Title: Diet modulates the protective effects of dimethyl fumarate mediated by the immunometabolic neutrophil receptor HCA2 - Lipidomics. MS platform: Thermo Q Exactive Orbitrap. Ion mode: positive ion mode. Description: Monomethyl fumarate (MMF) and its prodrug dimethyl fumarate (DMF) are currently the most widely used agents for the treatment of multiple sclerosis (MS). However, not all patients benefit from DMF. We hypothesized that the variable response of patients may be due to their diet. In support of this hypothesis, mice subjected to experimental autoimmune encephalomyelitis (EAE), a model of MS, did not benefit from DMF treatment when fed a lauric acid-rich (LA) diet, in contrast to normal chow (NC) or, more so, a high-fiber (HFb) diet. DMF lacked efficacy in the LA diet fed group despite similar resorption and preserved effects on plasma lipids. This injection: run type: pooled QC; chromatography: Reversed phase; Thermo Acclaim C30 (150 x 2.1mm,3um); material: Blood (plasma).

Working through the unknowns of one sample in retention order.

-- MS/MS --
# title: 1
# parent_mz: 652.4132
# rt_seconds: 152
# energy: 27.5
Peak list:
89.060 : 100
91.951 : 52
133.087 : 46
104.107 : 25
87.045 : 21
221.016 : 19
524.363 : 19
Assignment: Best ion formula, uncertain: C28H62NO15+. Confidence 0.90.
Peak formulas, by exact mass: m/z 87.045 C4H7O2+ | m/z 89.060 C4H9O2+ | m/z 133.087 C6H13O3+ | m/z 221.016 C3H9O11+

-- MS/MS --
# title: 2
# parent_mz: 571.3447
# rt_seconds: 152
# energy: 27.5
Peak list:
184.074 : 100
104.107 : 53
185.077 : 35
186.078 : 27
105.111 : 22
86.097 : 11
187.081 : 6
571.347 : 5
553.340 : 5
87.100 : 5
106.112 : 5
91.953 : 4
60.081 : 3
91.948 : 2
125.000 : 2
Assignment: By mass alone: 104.107 C5H14NO+, 86.097 C5H12N+. Possible markers: 104.107 (choline).

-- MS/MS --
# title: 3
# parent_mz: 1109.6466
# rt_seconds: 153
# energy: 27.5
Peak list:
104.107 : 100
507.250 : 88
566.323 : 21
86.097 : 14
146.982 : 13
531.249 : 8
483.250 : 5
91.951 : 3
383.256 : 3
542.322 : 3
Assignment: Best ion formula, uncertain: C56H100N2NaO14P2+. Confidence 0.88.
Peak formulas, by exact mass: m/z 86.097 C5H12N+ | m/z 104.107 C5H14NO+ | m/z 146.982 C2H5NaO4P+

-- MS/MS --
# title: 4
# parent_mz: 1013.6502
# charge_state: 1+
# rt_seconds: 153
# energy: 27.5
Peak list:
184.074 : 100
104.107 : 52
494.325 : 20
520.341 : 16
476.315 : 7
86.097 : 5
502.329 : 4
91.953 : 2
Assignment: By mass alone: 104.107 C5H14NO+, 86.097 C5H12N+. Possible markers: 104.107 (choline).

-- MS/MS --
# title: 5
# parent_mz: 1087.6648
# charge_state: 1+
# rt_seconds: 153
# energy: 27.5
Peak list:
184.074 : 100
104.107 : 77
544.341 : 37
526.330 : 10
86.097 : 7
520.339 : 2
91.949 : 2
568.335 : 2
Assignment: Best ion formula, uncertain: C56H101N2O14P2+. Confidence 0.59.
Peak formulas, by exact mass: m/z 86.097 C5H12N+ | m/z 104.107 C5H14NO+ | m/z 184.074 C5H15NO4P+

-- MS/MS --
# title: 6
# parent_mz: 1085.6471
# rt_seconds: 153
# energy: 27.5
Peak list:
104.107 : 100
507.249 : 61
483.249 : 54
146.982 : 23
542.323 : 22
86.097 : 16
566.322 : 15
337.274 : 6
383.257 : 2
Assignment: Best ion formula, uncertain: C54H100N2NaO14P2+. Confidence 0.64.
Peak formulas, by exact mass: m/z 86.097 C5H12N+ | m/z 104.107 C5H14NO+ | m/z 146.982 C2H5NaO4P+

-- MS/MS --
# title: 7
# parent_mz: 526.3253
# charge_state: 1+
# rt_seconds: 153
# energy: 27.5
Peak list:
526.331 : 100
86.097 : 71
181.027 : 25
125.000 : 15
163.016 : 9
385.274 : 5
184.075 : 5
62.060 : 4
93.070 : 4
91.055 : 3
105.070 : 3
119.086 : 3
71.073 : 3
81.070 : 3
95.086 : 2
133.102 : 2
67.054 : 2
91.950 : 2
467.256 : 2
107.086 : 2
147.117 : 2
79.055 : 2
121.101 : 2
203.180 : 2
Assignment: Tentatively the lipid LPC 20:4 (C28H50NO7P, [M+H-H2O]+). Another ion of the same compound would help confirm this. Confidence 0.50.
Peak formulas, by exact mass: m/z 62.060 C2H8NO+ | m/z 86.097 C5H12N+ | m/z 91.055 C7H7+ | m/z 93.070 C7H9+ | m/z 105.070 C8H9+ | m/z 125.000 C2H6O4P+ | m/z 163.016 C5H8O4P+ | m/z 181.027 C5H10O5P+ | m/z 184.075 C5H15NO4P+ | m/z 526.331 precursor

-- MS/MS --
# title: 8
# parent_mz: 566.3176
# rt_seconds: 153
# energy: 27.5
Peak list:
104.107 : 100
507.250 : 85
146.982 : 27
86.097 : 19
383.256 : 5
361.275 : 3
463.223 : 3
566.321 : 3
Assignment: Tentatively the lipid LPC 20:4 (C28H50NO7P, [M+Na]+). Confidence 0.54.
Peak formulas, by exact mass: m/z 86.097 C5H12N+ | m/z 104.107 C5H14NO+ | m/z 146.982 C2H5NaO4P+ | m/z 507.250 C25H41NaO7P+ | m/z 566.321 precursor

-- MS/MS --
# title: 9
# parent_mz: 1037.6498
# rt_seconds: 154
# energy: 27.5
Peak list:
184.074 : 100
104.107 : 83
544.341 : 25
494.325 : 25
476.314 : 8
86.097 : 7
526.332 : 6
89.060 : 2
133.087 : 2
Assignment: By mass alone: 104.107 C5H14NO+, 86.097 C5H12N+. Possible markers: 104.107 (choline).

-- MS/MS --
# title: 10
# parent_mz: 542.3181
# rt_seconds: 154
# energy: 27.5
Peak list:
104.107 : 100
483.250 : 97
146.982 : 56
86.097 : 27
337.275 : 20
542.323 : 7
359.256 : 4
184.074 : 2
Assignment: C26H50NNaO7P+; most likely C26H50NO7P as [M+Na]+. No structure assigned. Confidence 0.96.
Peak formulas, by exact mass: m/z 86.097 C5H12N+ | m/z 104.107 C5H14NO+ | m/z 146.982 C2H5NaO4P+ | m/z 483.250 C23H41NaO7P+ | m/z 542.323 precursor

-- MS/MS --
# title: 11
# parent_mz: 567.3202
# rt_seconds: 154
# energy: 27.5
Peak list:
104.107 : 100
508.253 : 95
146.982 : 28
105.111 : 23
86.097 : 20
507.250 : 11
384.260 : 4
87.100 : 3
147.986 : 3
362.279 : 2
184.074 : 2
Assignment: Best ion formula, uncertain: C29H48N2O7P+. Another ion of the same compound would help confirm this. Much of the strong signal is not assigned to this ion.

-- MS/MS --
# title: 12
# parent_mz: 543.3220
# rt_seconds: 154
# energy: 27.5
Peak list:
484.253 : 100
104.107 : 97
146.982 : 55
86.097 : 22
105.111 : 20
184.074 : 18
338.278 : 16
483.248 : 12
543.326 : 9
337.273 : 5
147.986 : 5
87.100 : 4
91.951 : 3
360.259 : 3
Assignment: Best ion formula, uncertain: C26H50NNaO7P+. The selected precursor is its M+1 isotope peak. Confidence 0.89.

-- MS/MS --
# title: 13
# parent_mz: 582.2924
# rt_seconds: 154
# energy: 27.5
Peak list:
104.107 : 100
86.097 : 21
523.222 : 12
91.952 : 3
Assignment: Mass differences fit C3H9N to 523.222. By mass alone: 104.107 C5H14NO+, 86.097 C5H12N+. Possible markers: 104.107 (choline), 86.097 (leucine or isoleucine immonium). Ranked ion formulas (unconfirmed): C29H44NO11+ (81% of fragment height).

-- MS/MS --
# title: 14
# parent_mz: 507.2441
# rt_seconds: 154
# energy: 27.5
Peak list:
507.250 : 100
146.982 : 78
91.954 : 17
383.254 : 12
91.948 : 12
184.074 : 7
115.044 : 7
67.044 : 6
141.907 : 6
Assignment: Best ion formula, uncertain: C25H41NaO7P+. Another ion of the same compound would help confirm this. Confidence 0.62.
Peak formulas, by exact mass: m/z 146.982 C2H5NaO4P+ | m/z 383.254 C23H36NaO3+ | m/z 507.250 precursor

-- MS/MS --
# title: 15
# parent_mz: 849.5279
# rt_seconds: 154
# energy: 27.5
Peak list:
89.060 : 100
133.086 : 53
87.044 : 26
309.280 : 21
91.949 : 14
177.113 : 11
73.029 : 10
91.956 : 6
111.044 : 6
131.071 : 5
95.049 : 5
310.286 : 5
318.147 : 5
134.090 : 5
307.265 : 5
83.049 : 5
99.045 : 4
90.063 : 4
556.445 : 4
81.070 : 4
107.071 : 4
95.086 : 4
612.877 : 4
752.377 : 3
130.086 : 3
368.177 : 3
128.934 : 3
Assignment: By mass alone: 89.060 C4H9O2+, 87.044 C4H7O2+, 73.029 C3H5O2+. Possible markers: 89.060 (polyethylene glycol unit).

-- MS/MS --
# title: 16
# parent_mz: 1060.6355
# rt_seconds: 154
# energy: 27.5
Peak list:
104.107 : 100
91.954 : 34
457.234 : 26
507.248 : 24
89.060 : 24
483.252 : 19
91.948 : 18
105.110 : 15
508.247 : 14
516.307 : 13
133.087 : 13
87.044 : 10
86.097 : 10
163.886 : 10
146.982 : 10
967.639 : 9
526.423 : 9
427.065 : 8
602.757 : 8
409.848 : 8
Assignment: By mass alone: 104.107 C5H14NO+, 89.060 C4H9O2+, 87.044 C4H7O2+, 86.097 C5H12N+. Possible markers: 104.107 (choline), 89.060 (polyethylene glycol unit).
